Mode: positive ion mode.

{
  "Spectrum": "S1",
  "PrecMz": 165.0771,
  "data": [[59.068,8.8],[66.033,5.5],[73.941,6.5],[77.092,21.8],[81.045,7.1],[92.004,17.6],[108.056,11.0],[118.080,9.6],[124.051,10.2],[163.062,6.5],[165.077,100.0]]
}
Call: Best ion formula, uncertain: C7H9N4O+. Retention 1215 s. Energy setting: 53.

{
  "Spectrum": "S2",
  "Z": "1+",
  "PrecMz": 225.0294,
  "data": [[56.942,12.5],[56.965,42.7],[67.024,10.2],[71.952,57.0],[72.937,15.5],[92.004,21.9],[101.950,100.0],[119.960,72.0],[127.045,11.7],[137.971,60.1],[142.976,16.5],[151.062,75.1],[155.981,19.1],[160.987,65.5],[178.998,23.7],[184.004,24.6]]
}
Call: Reads as inorganic or metal-containing ion. Retention 1215 s. Energy setting: 53.

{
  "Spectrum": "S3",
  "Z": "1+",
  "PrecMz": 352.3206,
  "data": [[67.055,11.5,"C5H7+"],[72.081,85.6,"C4H10N+"],[81.070,16.9,"C6H9+"],[90.091,13.7,"C4H12NO+"],[92.004,15.2],[105.856,6.9],[352.321,100.0,"precursor"]]
}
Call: Tentatively 2-(dimethylamino)ethyl (9Z,12Z)-octadeca-9,12-dienoate, CCCCCC=CCC=CCCCCCCCC(=O)OCCN(C)C or a related isomer (C22H41NO2, [M+H]+). Likely class: Fatty Acyls. Retention 1215 s. Energy setting: 53.
Candidates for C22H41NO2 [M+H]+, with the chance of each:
  0.52 2-(dimethylamino)ethyl (9Z,12Z)-octadeca-9,12-dienoate, CCCCCC=CCC=CCCCCCCCC(=O)OCCN(C)C
  0.05 N-(1-hydroxybutan-2-yl)octadeca-9,12-dienamide, CCCCCC=CCC=CCCCCCCCC(=O)NC(CC)CO
  0.43 other

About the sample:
Acquired on: Thermo Q Exactive Orbitrap
Run type: blank
Project: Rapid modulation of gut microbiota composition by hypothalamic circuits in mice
